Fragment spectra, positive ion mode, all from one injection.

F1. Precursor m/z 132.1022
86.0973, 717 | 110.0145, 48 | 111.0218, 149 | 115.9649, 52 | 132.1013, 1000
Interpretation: C6H14NO2+; most likely C6H13NO2 as [M+H]+. No structure assigned. Likely class: Carboxylic acids and derivatives. A better scan would help confirm this. Estimated probability 0.88. It comes off at 9.2 min.
Assigned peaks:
86.0973 C5H12N+ (CH2O2 lost)
132.1013 C6H14NO2+ (precursor)
Candidates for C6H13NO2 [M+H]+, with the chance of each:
Leucine, CC(C)CC(N)C(=O)O (15%)
Isoleucine, CCC(C)C(N)C(=O)O (3%)
something else (82%)

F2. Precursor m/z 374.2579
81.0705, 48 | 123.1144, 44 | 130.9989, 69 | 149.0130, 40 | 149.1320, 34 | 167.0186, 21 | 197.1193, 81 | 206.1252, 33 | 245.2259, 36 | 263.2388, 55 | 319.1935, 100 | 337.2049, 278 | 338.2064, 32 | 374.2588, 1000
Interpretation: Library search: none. No formula scored well. By mass alone: 149.1320 C11H17+, 81.0705 C6H9+. It comes off at 9.2 min.

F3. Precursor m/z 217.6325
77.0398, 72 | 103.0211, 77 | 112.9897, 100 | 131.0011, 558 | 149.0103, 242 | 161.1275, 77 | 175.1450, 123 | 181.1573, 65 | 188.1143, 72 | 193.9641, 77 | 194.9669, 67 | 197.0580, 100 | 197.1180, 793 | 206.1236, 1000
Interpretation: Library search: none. No formula scored well. It comes off at 9.2 min.

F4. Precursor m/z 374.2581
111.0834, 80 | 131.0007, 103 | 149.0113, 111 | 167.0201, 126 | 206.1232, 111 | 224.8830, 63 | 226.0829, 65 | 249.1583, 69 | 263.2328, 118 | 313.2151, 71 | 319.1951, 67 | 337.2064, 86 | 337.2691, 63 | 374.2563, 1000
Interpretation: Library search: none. No formula scored well. It comes off at 9.2 min.

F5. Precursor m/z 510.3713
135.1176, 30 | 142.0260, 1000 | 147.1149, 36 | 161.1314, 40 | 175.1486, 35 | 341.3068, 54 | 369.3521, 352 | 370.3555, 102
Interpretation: Likely CC(C)CCCC(C)C1CCC2C3CC=C4CC(OP(=O)(O)OCCN)CCC4(C)C3CCC12C or a close isomer (C29H52NO4P, [M+H]+). Likely class: Steroids and steroid derivatives. Estimated probability 0.78. It comes off at 9.3 min.
Assigned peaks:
142.0260 C2H9NO4P+
369.3521 C27H45+
Candidates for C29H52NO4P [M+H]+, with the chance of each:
CC(C)CCCC(C)C1CCC2C3CC=C4CC(OP(=O)(O)OCCN)CCC4(C)C3CCC12C (36%)
something else (64%)

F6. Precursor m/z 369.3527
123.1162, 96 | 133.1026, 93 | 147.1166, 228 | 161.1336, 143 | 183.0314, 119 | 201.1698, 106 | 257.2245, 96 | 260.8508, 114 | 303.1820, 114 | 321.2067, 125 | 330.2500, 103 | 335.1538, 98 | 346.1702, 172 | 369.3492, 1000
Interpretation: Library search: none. No formula scored well. By mass alone: 147.1166 C11H15+, 123.1162 C9H15+. It comes off at 9.3 min.

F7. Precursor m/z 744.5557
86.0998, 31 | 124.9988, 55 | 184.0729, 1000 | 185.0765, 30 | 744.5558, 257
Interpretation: The ion is C41H79NO8P+. Likely class: Glycerophospholipids. A better scan would help confirm this. Estimated probability 0.97. It comes off at 9.3 min.
Assigned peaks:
124.9988 C2H6O4P+
184.0729 C5H15NO4P+
744.5558 C41H79NO8P+ (precursor)

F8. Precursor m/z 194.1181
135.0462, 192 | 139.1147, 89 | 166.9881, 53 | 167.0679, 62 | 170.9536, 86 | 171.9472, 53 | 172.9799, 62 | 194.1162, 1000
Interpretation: The ion is C11H16NO2+. A better scan would help confirm this. It comes off at 9.3 min.

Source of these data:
Species: Mus musculus
Mass spectrometer: maXis
Preparation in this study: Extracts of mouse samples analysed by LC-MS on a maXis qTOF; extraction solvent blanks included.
This injection: model: MUP-uPA; genotype: wild type
Project: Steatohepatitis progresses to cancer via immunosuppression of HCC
